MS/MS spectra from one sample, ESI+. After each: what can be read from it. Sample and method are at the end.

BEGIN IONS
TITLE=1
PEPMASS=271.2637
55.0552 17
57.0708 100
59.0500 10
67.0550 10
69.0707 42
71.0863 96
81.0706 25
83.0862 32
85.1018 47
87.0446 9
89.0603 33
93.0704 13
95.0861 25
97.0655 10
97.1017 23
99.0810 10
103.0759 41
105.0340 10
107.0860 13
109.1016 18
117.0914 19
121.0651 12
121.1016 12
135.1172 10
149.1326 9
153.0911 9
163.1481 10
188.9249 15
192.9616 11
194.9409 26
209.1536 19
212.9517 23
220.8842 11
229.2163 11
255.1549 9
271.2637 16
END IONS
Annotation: Small ions: 117.0914 C6H13O2+, 103.0759 C5H11O2+, 99.0810 C6H11O+, 97.1017 C7H13+, 89.0603 C4H9O2+, 87.0446 C4H7O2+, 85.1018 C6H13+, 83.0862 C6H11+, 71.0863 C5H11+, 69.0707 C5H9+, 67.0550 C5H7+. Formula: undetermined. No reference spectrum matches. Retention time: 681 s.

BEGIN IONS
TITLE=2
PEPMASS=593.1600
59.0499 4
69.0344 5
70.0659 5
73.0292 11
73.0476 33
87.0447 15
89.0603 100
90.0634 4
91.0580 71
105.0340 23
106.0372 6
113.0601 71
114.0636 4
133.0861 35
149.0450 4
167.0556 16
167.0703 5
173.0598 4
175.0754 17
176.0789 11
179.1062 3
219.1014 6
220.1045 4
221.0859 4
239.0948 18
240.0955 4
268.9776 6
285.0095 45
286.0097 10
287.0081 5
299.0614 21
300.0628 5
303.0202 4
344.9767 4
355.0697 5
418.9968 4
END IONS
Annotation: Small ions: 113.0601 C6H9O2+, 89.0603 C4H9O2+, 87.0447 C4H7O2+, 73.0292 C3H5O2+, 69.0344 C4H5O+. Formula: undetermined. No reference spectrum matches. Retention time: 681 s.

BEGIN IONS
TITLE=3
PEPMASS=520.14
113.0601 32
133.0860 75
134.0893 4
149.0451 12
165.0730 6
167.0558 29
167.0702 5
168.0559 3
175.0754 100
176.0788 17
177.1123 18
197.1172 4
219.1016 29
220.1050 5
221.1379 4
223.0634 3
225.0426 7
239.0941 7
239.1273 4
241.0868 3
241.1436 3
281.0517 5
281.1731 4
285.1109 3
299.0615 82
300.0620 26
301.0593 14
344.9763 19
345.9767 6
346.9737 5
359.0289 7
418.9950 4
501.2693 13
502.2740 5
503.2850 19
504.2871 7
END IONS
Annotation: Small ions: 149.0451 C5H9O5+, 113.0601 C6H9O2+. Formula: undetermined. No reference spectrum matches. Retention time: 682 s.

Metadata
Source: Theonella swinhoei
Mass spectrometer: Q Exactive
Study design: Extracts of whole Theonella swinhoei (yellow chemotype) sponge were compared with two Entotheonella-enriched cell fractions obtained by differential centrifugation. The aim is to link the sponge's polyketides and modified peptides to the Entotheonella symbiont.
Sample metadata: material: whole sponge; strain: yellow chemotype
Data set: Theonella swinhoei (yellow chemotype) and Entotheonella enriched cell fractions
